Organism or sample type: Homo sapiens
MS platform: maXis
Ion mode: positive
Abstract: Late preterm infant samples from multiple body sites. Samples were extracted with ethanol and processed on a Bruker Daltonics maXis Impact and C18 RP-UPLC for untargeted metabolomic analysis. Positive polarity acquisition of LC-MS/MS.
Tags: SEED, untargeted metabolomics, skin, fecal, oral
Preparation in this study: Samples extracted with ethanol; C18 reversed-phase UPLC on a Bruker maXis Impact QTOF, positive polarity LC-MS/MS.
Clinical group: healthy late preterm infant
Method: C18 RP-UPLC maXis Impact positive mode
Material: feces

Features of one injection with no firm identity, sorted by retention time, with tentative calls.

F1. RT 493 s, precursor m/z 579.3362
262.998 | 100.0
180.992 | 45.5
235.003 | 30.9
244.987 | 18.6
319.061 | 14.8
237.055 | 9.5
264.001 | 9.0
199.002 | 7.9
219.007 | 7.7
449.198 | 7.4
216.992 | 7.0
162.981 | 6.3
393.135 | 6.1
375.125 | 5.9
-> Ion formula probably C28H52O10P+. A better scan would help confirm this.

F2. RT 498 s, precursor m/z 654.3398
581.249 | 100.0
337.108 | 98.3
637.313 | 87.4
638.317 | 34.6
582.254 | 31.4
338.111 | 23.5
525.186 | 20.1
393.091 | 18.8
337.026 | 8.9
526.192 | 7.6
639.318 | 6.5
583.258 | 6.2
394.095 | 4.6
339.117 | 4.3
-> Neutral losses: NH3 to 637.313.

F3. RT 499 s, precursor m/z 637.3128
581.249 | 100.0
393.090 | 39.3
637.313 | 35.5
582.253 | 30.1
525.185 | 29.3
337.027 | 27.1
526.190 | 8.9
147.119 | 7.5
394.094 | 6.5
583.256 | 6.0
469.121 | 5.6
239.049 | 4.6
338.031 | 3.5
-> Neutral losses: C4H8 to 581.249. By mass alone: 147.119 C11H15+.

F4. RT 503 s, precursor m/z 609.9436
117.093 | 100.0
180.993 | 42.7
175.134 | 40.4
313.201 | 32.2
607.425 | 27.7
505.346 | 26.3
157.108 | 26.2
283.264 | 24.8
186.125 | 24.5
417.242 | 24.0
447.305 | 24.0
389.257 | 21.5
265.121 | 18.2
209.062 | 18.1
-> By mass alone: 117.093 C6H13O2+.

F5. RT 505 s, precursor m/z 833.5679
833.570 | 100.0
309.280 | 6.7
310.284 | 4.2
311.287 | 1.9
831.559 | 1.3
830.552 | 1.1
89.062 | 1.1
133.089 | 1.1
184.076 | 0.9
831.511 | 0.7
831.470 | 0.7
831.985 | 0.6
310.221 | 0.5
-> Ion formula probably C42H82NaO14+. Another ion of the same compound would help confirm this.

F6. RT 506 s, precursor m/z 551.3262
551.325 | 100.0 C33H44FN2O4+ precursor
549.311 | 12.0
477.254 | 10.2 C29H34FN2O3+ loss of C4H10O
449.255 | 8.2
451.272 | 5.2
133.087 | 4.7
549.384 | 4.5
89.061 | 4.1
495.261 | 4.0
478.256 | 2.8
421.185 | 1.7 C26H26FO4+
493.253 | 1.6 C29H34FN2O4+ loss of C4H10
496.262 | 1.6
177.113 | 1.5
-> Ion formula probably C33H44FN2O4+. A better scan would help confirm this. Estimated probability 0.72.
Possible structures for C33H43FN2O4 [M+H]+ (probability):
Cc1nc2c(cc(C3CCC(C)(C)CC3)n2C)c(-c2cc(F)c3c(c2C)CCCO3)c1C(OC(C)(C)C)C(=O)O 0.27
not listed 0.73

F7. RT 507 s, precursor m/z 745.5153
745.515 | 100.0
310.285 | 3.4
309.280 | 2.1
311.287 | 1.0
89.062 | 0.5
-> Ion formula probably C38H74NaO12+. Another ion of the same compound would help confirm this.

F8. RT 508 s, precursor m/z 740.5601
309.282 | 100.0 C20H37O2+
310.286 | 19.8
133.087 | 8.3 C6H13O3+
740.559 | 4.0
89.062 | 3.8
177.115 | 3.2
-> Ion formula probably C38H78NO12+. A better scan would help confirm this. Estimated probability 0.73.
Possible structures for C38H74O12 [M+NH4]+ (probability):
CCCCCCCCC=CCCCCCCCC(=O)OCCOCCOCCOCCOCCOCCOCCOCCOCCOCCO (in silico) 0.14
not listed 0.86
